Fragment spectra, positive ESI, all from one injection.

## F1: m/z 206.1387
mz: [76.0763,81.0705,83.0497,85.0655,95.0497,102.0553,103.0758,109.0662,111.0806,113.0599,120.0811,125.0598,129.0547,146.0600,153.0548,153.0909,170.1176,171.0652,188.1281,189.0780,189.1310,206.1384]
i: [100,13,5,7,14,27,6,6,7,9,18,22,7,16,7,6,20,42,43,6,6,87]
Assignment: Likely Dexpanthenol, CC(C)(CO)C(O)C(=O)NCCCO (C9H19NO4, [M+H]+). RT = 40 s.
Possible structures for C9H19NO4 [M+H]+ (probability): Dexpanthenol, CC(C)(CO)C(O)C(=O)NCCCO (78%); other (22%)
Peaks: 76.0763 = C3H10NO+ loss of C6H10O3; 81.0705 = C6H9+ loss of C3H11NO4; 83.0497 = C5H7O+ loss of C4H13NO3; 85.0655 = C5H9O+ loss of C4H11NO3; 95.0497 = C6H7O+ loss of C3H13NO3; 102.0553 = C4H8NO2+ (piece *C(=O)NCCCO); 103.0758 = C5H11O2+ (piece *C(O)C(C)(C)CO); 111.0806 = C7H11O+ loss of C2H9NO3; 113.0599 = C6H9O2+ loss of C3H11NO2; 120.0811 = C8H10N+ loss of CH10O4; 125.0598 = C7H9O2+ loss of C2H11NO2; 129.0547 = C6H9O3+ loss of C3H11NO; 153.0909 = C9H13O2+ loss of 2 H2O + NH3; 170.1176 = C9H16NO2+ loss of 2 H2O; 188.1281 = C9H18NO3+ loss of H2O; 206.1384 = precursor

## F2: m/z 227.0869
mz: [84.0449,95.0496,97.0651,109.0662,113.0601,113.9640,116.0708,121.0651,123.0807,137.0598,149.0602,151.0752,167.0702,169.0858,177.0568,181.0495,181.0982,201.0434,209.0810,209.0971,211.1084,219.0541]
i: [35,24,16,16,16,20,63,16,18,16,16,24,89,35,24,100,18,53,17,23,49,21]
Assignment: By mass alone: 121.0651 C8H9O+, 116.0708 C5H10NO2+, 113.0601 C6H9O2+, 97.0651 C6H9O+, 95.0496 C6H7O+, 84.0449 C4H6NO+. RT = 41 s

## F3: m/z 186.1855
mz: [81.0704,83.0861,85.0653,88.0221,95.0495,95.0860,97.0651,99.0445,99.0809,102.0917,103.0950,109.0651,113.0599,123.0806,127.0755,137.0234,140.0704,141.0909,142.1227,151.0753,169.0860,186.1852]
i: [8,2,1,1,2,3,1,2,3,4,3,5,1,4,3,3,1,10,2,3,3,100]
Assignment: Ion formula probably C11H24NO+. The call may need more than this one scan. RT = 41 s

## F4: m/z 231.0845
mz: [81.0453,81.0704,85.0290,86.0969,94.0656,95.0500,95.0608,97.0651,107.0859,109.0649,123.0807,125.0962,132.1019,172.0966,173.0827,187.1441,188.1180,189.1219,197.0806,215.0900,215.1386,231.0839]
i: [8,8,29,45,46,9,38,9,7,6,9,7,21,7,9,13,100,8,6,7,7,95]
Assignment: By mass alone: 109.0649 C7H9O+, 107.0859 C8H11+, 95.0608 C5H7N2+, 94.0656 C6H8N+, 81.0704 C6H9+, 81.0453 C4H5N2+. RT = 42 s

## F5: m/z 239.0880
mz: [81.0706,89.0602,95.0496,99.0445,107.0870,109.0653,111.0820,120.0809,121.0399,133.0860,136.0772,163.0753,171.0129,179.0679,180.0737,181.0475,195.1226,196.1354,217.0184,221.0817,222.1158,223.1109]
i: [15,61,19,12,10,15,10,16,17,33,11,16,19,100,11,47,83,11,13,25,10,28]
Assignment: Neutral losses: C2H4O2 to 179.0679. By mass alone: 133.0860 C6H13O3+, 109.0653 C7H9O+, 99.0445 C5H7O2+, 95.0496 C6H7O+, 89.0602 C4H9O2+. RT = 42 s

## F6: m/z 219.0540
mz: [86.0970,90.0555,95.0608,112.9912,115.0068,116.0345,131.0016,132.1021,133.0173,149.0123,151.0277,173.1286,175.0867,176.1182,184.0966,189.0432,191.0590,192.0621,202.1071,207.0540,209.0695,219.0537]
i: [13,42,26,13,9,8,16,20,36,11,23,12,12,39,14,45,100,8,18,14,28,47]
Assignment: Neutral losses: CO to 191.0590, CH2O to 189.0432. By mass alone: 116.0345 C4H6NO3+, 95.0608 C5H7N2+, 90.0555 C3H8NO2+, 86.0970 C5H12N+. RT = 42 s

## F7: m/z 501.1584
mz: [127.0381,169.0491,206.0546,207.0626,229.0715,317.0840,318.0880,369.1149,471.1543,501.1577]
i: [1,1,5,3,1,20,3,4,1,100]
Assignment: Tentatively COc1cc(OC)c(OC2OC(COC3OCC(O)(CO)C3O)C(O)C(O)C2O)c(OC)c1 or a related isomer (C20H30O13, [M+Na]+). Likely class: Organooxygen compounds. RT = 43 s.
Peaks: 127.0381 = C6H7O3+; 169.0491 = C8H9O4+; 206.0546 = C9H11NaO4+•; 207.0626 = C9H12NaO4+; 229.0715 = C10H13O6+; 317.0840 = C11H18NaO9+ loss of C9H12O4; 369.1149 = C15H22NaO9+ loss of C5H8O4; 501.1577 = precursor

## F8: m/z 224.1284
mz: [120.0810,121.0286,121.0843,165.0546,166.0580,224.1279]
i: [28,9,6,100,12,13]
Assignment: C12H18NO3+; most likely C12H18NO3 as [M]+. No structure assigned. RT = 44 s.
Possible structures for C12H18NO3 [M]+ (probability): 4-Hydroxybenzoylcholine, C[N+](C)(C)CCOC(=O)c1ccc(O)cc1 (30%); other (70%)
Peaks: 120.0810 = C8H10N+ loss of C4H8O3; 121.0286 = C7H5O2+ loss of C5H13NO; 165.0546 = C9H9O3+ loss of C3H9N; 224.1279 = precursor

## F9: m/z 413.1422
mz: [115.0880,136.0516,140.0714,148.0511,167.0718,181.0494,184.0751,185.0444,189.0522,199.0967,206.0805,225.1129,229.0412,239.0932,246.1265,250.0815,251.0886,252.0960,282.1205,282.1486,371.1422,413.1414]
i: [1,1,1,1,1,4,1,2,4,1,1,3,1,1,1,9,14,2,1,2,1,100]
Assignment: Tentatively COc1cc(CC(O)CO)cc(OC)c1OC1OC(CO)C(O)C(O)C1O or a related isomer (C17H26O10, [M+Na]+). RT = 49 s.
Possible structures for C17H26O10 [M+Na]+ (probability): COc1cc(CC(O)CO)cc(OC)c1OC1OC(CO)C(O)C(O)C1O (66%); other (34%)
Peaks: 181.0494 = C9H9O4+; 185.0444 = C8H9O5+; 189.0522 = C9H10NaO3+; 199.0967 = C10H15O4+; 225.1129 = C12H17O4+ loss of C5H9NaO6; 250.0815 = C11H15NaO5+•; 251.0886 = C11H16NaO5+ loss of C6H10O5; 413.1414 = precursor

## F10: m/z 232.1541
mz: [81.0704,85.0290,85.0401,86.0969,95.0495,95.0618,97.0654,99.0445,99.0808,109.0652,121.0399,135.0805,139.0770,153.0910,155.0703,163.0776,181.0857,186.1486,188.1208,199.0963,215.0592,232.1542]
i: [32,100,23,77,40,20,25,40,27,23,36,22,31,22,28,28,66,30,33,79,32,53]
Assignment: Composition C11H22NO4+; not identified further. RT = 49 s

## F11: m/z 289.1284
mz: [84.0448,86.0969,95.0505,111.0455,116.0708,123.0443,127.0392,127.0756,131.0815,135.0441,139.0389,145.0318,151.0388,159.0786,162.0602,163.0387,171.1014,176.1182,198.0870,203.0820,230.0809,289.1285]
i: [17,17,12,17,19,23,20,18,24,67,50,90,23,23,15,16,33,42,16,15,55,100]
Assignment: Ion formula probably C14H17N4O3+. RT = 50 s.
Peaks: 84.0448 = C4H6NO+; 86.0969 = C5H12N+; 116.0708 = C5H10NO2+ loss of C9H7N3O; 123.0443 = C7H7O2+ loss of C7H10N4O; 127.0392 = C6H7O3+ loss of C8H10N4; 127.0756 = C7H11O2+ loss of C7H6N4O; 131.0815 = C5H11N2O2+ loss of C9H6N2O; 135.0441 = C8H7O2+ loss of C6H10N4O; 139.0389 = C7H7O3+ loss of C7H10N4; 151.0388 = C8H7O3+ loss of C6H10N4; 159.0786 = C9H9N3+•; 163.0387 = C9H7O3+ loss of C5H10N4; 176.1182 = C10H14N3+ loss of C4H3NO3; 198.0870 = C8H12N3O3+ loss of C6H5N; 203.0820 = C11H11N2O2+ loss of C3H6N2O; 230.0809 = C13H12NO3+ loss of CH5N3; 289.1285 = precursor

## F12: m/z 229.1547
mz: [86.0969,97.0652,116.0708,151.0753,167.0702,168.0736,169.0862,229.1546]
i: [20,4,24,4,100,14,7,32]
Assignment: Composition C11H21N2O3+; not identified further. Some main peaks are unassigned, so the spectrum may be mixed. RT = 51 s

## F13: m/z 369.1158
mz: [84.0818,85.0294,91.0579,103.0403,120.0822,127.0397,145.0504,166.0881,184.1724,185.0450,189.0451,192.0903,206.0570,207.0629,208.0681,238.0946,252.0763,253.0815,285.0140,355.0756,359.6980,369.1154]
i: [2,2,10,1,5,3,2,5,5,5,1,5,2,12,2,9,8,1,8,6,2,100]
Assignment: Neutral losses: C6H10O5 to 207.0629. By mass alone: 127.0397 C6H7O3+. RT = 51 s

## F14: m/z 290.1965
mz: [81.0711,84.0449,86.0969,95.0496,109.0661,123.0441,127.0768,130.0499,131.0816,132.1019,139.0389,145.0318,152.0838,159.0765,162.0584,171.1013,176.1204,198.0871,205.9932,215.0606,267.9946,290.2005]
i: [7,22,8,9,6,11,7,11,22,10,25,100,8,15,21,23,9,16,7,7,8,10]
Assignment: By mass alone: 132.1019 C6H14NO2+, 130.0499 C5H8NO3+, 86.0969 C5H12N+, 84.0449 C4H6NO+. RT = 52 s

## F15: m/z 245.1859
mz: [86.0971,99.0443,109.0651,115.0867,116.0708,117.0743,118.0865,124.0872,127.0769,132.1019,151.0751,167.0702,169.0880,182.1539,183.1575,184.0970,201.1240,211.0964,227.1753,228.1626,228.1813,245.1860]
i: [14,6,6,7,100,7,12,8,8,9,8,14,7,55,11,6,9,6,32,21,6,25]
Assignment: C12H25N2O3+; most likely C12H24N2O3 as [M+H]+. No structure assigned. Likely class: Carboxylic acids and derivatives. RT = 53 s.
Peaks: 86.0971 = C5H12N+ loss of C7H13NO3; 99.0443 = C5H7O2+ loss of C7H18N2O; 109.0651 = C7H9O+ loss of C5H16N2O2; 115.0867 = C5H11N2O+ loss of C7H14O2; 116.0708 = C5H10NO2+ loss of C7H15NO; 118.0865 = C5H12NO2+ loss of C7H13NO; 132.1019 = C6H14NO2+ loss of C6H11NO; 182.1539 = C11H20NO+ loss of CH5NO2; 201.1240 = C9H17N2O3+ loss of C3H8; 227.1753 = C12H23N2O2+ loss of H2O; 245.1860 = precursor

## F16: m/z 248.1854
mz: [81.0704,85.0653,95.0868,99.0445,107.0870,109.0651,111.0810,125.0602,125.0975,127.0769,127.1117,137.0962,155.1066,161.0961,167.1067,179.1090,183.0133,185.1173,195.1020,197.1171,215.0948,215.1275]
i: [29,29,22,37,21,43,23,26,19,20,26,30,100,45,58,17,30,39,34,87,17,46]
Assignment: C12H26NO4+; most likely C12H22O4 as [M+NH4]+. No structure assigned. RT = 53 s

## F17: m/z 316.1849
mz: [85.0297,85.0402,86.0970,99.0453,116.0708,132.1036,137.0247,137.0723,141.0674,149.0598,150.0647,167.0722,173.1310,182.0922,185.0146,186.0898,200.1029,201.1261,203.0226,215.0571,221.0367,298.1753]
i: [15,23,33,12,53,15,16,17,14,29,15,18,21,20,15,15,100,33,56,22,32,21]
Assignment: Neutral losses: H2O to 298.1753. By mass alone: 116.0708 C5H10NO2+, 86.0970 C5H12N+, 85.0402 C3H5N2O+. RT = 53 s

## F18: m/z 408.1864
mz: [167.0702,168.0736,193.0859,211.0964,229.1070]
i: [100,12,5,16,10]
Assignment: Tentatively COc1cc(CC(O)CO)cc(OC)c1OC1OC(CO)C(O)C(O)C1O or a related isomer (C17H26O10, [M+NH4]+). RT = 54 s.
Possible structures for C17H26O10 [M+NH4]+ (probability): COc1cc(CC(O)CO)cc(OC)c1OC1OC(CO)C(O)C(O)C1O (53%); Todatriol glucoside, COc1cc(CC(O)COC2OC(CO)C(O)C(O)C2O)cc(O)c1OC (10%); COc1cc(CC(O)COC2OC(CO)C(O)C(O)C2O)cc(OC)c1O (6%); other (31%)
Peaks: 167.0702 = C9H11O3+; 193.0859 = C11H13O3+; 211.0964 = C11H15O4+ loss of C6H15NO6; 229.1070 = C11H17O5+ loss of C6H13NO5

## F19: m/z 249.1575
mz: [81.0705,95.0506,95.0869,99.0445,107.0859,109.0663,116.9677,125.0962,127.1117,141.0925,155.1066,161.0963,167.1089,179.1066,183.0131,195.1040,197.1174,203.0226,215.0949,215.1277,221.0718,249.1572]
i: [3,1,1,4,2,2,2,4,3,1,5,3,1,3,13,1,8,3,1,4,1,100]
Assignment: Composition C12H22N2NaO2+; not identified further. Another ion of the same compound would help confirm this. RT = 56 s.
Peaks: 81.0705 = C6H9+ loss of C6H13N2NaO2; 99.0445 = C5H7O2+ loss of C7H15N2Na; 107.0859 = C8H11+ loss of C4H11N2NaO2; 127.1117 = C8H15O+ loss of C4H7N2NaO; 155.1066 = C9H15O2+ loss of C3H7N2Na; 161.0963 = C11H13O+ loss of CH9N2NaO; 179.1066 = C11H15O2+ loss of CH7N2Na; 249.1572 = precursor

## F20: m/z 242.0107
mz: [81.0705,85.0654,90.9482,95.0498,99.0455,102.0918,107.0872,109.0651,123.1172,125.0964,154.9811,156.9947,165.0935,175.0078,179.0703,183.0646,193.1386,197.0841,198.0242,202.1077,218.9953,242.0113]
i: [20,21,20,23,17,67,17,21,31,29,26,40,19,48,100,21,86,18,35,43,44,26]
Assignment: Probably not a sample metabolite as such: iron adduct ion, FeC8H12NO4+. A better scan would help confirm this. RT = 57 s

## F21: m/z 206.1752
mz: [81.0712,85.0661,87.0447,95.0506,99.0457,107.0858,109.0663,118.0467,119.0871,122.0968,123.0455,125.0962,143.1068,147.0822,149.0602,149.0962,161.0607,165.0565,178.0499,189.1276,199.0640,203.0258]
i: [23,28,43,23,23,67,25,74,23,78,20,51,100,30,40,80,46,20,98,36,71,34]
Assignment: Ion formula probably C10H24NO3+. Some main peaks are unassigned, so the spectrum may be mixed. RT = 57 s

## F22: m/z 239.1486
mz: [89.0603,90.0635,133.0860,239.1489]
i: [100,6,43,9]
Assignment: Likely pentaethylene glycol, OCCOCCOCCOCCOCCO (C10H22O6, [M+H]+). Likely class: Organooxygen compounds. RT = 58 s.
Possible structures for C10H22O6 [M+H]+ (probability): pentaethylene glycol, OCCOCCOCCOCCOCCO (87%); other (13%)
Peaks: 89.0603 = C4H9O2+ (piece *CCOCCO); 133.0860 = C6H13O3+ (piece *CCOCCOCCO); 239.1489 = precursor

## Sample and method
Organism or sample type: Homo sapiens
Acquired on: Q Exactive
Preparation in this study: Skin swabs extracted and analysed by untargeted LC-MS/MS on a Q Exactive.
This injection: material: skin swab
Project: MS Person Group 2
